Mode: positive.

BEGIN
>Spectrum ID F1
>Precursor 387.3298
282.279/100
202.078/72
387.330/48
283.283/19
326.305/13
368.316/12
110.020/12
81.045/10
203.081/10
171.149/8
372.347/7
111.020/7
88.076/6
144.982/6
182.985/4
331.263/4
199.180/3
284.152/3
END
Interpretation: The ion is C22H44NO4+. Class: Carboxylic acids and derivatives. The selected precursor is its M+1 isotope peak. Confidence 0.97.

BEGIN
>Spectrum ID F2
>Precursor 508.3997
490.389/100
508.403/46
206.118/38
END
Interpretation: The ion is C30H54NO5+. Confidence 0.97.
Peaks: 206.118 = C12H16NO2+; 490.389 = C30H52NO4+ (loss of H2O); 508.403 = C30H54NO5+ precursor

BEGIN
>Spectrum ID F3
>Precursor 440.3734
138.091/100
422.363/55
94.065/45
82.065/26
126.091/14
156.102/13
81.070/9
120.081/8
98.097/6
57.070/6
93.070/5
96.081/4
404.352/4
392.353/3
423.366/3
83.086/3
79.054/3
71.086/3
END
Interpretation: Ion formula probably C26H50NO4+. Confidence 0.88.
Peaks: 57.070 = C4H9+; 81.070 = C6H9+; 82.065 = C5H8N+; 93.070 = C7H9+; 94.065 = C6H8N+; 98.097 = C6H12N+; 120.081 = C8H10N+; 126.091 = C7H12NO+; 138.091 = C8H12NO+; 156.102 = C8H14NO2+; 422.363 = C26H48NO3+ (loss of H2O)

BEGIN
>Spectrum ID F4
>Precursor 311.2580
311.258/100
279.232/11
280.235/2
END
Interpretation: The ion is C19H35O3+. Confidence 0.98.
Peaks: 279.232 = C18H31O2+ (loss of CH4O); 311.258 = C19H35O3+ precursor

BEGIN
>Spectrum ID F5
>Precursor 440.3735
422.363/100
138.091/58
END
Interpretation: Ion formula probably C26H50NO4+. Confidence 0.87.
Peaks: 138.091 = C8H12NO+; 422.363 = C26H48NO3+ (loss of H2O)

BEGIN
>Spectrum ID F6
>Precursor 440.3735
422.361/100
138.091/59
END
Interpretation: Ion formula probably C26H50NO4+.

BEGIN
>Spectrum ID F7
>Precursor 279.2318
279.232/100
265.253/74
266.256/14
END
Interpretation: Ion formula probably C18H31O2+. This scan alone may not settle the call.

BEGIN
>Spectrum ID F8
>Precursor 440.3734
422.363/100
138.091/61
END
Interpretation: Ion formula probably C26H50NO4+. Confidence 0.87.
Peaks: 138.091 = C8H12NO+; 422.363 = C26H48NO3+ (loss of H2O)

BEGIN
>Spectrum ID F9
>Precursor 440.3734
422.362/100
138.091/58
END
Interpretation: Ion formula probably C26H50NO4+. Confidence 0.87.
Peaks: 138.091 = C8H12NO+; 422.362 = C26H48NO3+ (loss of H2O)

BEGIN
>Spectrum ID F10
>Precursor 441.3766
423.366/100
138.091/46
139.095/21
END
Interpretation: Ion formula probably C26H50NO4+. The selected precursor is its M+1 isotope peak.

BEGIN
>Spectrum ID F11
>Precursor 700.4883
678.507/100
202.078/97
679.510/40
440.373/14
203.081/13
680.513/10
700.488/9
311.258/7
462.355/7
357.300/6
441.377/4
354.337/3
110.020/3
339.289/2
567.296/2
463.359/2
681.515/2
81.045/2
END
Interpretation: The ion is C36H72NNaO8P+. This scan alone may not settle the call. Some main peaks are unassigned, so the spectrum may be mixed.

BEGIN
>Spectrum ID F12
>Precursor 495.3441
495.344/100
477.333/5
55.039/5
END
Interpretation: Ion formula probably C30H48NaO4+. Class: Prenol lipids. Confidence 0.73.
Peaks: 477.333 = C30H46NaO3+ (loss of H2O); 495.344 = C30H48NaO4+ precursor

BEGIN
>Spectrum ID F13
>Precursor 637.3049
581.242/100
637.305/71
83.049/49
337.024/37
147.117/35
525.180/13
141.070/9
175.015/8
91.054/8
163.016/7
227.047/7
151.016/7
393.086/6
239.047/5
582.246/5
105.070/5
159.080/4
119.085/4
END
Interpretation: Ion formula probably C33H51O8P2+. Confidence 0.66.
Structure candidates for C33H50O8P2 [M+H]+, most likely first: CC(C)(C)c1ccc(OP2(=O)OCC3(CO2)COP(=O)(Oc2ccc(C(C)(C)C)cc2C(C)(C)C)OC3)c(C(C)(C)C)c1, p=49%; none of these, p=51%
Peaks: 83.049 = C5H7O+; 91.054 = C7H7+; 105.070 = C8H9+; 119.085 = C9H11+; 141.070 = C11H9+; 147.117 = C11H15+; 151.016 = C4H8O4P+; 159.080 = C11H11O+; 163.016 = C5H8O4P+; 175.015 = C6H8O4P+; 227.047 = C10H12O4P+; 239.047 = C11H12O4P+; 337.024 = C11H15O8P2+; 393.086 = C15H23O8P2+; 525.180 = C25H35O8P2+; 581.242 = C29H43O8P2+ (loss of C4H8); 637.305 = C33H51O8P2+ precursor

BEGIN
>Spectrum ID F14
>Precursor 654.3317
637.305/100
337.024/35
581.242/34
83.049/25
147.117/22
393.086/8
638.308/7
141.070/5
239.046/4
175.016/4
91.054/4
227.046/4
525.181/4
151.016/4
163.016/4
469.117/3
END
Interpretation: Likely formula C33H50O8P2 ([M+NH4]+, ion C33H54NO8P2+). Confidence 0.70.
Structure candidates for C33H50O8P2 [M+NH4]+, most likely first: CC(C)(C)c1ccc(OP2(=O)OCC3(CO2)COP(=O)(Oc2ccc(C(C)(C)C)cc2C(C)(C)C)OC3)c(C(C)(C)C)c1, p=51%; none of these, p=49%
Peaks: 83.049 = C5H7O+; 141.070 = C11H9+; 147.117 = C11H15+; 175.016 = C6H8O4P+; 239.046 = C11H12O4P+; 337.024 = C11H15O8P2+; 393.086 = C15H23O8P2+; 581.242 = C29H43O8P2+ (loss of C4H11N); 637.305 = C33H51O8P2+ (loss of NH3)

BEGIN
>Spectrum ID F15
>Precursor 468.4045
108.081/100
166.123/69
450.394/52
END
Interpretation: Ion formula probably C28H54NO4+. Confidence 0.89.
Peaks: 108.081 = C7H10N+; 166.123 = C10H16NO+; 450.394 = C28H52NO3+ (loss of H2O)

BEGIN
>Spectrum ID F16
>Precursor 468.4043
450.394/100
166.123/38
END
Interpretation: The ion is C28H54NO4+. Confidence 0.97.
Peaks: 166.123 = C10H16NO+; 450.394 = C28H52NO3+ (loss of H2O)

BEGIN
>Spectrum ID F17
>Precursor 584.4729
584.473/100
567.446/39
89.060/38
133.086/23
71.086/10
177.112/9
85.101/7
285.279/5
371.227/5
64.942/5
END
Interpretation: Tentatively CCCCCCCCCCCCCCOCCOCCOCCOCCOCCOCCOCCOCCO or a related isomer (C30H62O9, [M+NH4]+). Class: Organooxygen compounds. Confidence 0.70.
Structure candidates for C30H62O9 [M+NH4]+, most likely first: CCCCCCCCCCCCCCOCCOCCOCCOCCOCCOCCOCCOCCO, p=70%; none of these, p=30%
Peaks: 71.086 = C5H11+; 85.101 = C6H13+; 89.060 = C4H9O2+; 133.086 = C6H13O3+; 177.112 = C8H17O4+; 285.279 = C18H37O2+; 371.227 = C16H35O9+; 567.446 = C30H63O9+ (loss of NH3); 584.473 = C30H66NO9+ precursor

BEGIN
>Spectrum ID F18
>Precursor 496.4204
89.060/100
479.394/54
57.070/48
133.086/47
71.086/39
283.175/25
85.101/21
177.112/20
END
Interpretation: Tentatively 3,6,9,12,15,18-Hexaoxadotriacontan-1-ol, CCCCCCCCCCCCCCOCCOCCOCCOCCOCCOCCO or a related isomer (C26H54O7, [M+NH4]+). Class: Organooxygen compounds. Confidence 0.59.
Structure candidates for C26H54O7 [M+NH4]+, most likely first: 3,6,9,12,15,18-Hexaoxadotriacontan-1-ol, CCCCCCCCCCCCCCOCCOCCOCCOCCOCCOCCO, p=59%; none of these, p=41%
Peaks: 57.070 = C4H9+; 71.086 = C5H11+; 85.101 = C6H13+; 283.175 = C12H27O7+; 479.394 = C26H55O7+ (loss of NH3)

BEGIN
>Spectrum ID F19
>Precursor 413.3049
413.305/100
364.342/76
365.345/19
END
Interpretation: The ion is C27H41O3+. This scan alone may not settle the call.

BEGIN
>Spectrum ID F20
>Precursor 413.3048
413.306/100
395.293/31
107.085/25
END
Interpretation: The ion is C27H41O3+. Class: Steroids and steroid derivatives. Confidence 0.99.
Peaks: 107.085 = C8H11+; 395.293 = C27H39O2+ (loss of H2O); 413.306 = C27H41O3+ precursor

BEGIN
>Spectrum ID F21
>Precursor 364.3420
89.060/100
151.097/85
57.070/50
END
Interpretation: Likely formula C20H42O4 ([M+NH4]+, ion C20H46NO4+). Class: Organooxygen compounds. Confidence 0.86.
Structure candidates for C20H42O4 [M+NH4]+, most likely first: 2-[2-(2-tetradecoxyethoxy)ethoxy]ethanol, CCCCCCCCCCCCCCOCCOCCOCCO, p=46%; 2-[2-(2-tetradecan-2-yloxyethoxy)ethoxy]ethanol, CCCCCCCCCCCCC(C)OCCOCCOCCO, p=11%; none of these, p=43%
Peaks: 57.070 = C4H9+; 151.097 = C6H15O4+

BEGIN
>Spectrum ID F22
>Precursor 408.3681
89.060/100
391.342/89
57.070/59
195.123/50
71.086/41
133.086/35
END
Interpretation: Tentatively 2-[2-[2-(2-tetradecoxyethoxy)ethoxy]ethoxy]ethanol, CCCCCCCCCCCCCCOCCOCCOCCOCCO or a related isomer (C22H46O5, [M+NH4]+). Class: Organooxygen compounds. Confidence 0.68.
Structure candidates for C22H46O5 [M+NH4]+, most likely first: 2-[2-[2-(2-tetradecoxyethoxy)ethoxy]ethoxy]ethanol, CCCCCCCCCCCCCCOCCOCCOCCOCCO, p=68%; none of these, p=32%
Peaks: 57.070 = C4H9+; 71.086 = C5H11+; 195.123 = C8H19O5+; 391.342 = C22H47O5+ (loss of NH3)

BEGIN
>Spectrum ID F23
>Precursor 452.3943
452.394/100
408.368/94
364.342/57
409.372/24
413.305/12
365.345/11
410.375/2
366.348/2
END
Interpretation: The ion is C24H54NO6+. This scan alone may not settle the call.

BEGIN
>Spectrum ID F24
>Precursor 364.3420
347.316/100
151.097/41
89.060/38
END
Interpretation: [M+NH4]+ of C20H42O4; probably 2-[2-(2-tetradecoxyethoxy)ethoxy]ethanol, CCCCCCCCCCCCCCOCCOCCOCCO or a near isomer. Class: Organooxygen compounds. Confidence 0.70.
Structure candidates for C20H42O4 [M+NH4]+, most likely first: 2-[2-(2-tetradecoxyethoxy)ethoxy]ethanol, CCCCCCCCCCCCCCOCCOCCOCCO, p=70%; none of these, p=30%
Peaks: 151.097 = C6H15O4+; 347.316 = C20H43O4+ (loss of NH3)

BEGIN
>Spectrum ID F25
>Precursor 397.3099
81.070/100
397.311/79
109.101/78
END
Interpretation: Ion formula probably C27H41O2+. Confidence 0.73.
Peaks: 81.070 = C6H9+; 109.101 = C8H13+; 397.311 = C27H41O2+ precursor
